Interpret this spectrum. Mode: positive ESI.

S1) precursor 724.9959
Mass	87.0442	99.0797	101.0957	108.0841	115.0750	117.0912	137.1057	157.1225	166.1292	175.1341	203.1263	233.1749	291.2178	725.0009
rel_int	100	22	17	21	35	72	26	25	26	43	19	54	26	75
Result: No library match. Formula: undetermined. Fragments with one fitting formula: 157.1225 C9H17O2+, 117.0912 C6H13O2+, 87.0442 C4H7O2+. tR 518 s.

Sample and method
Organism: Homo sapiens
Acquired on: maXis
Material: feces
Title: Danone fermentation study
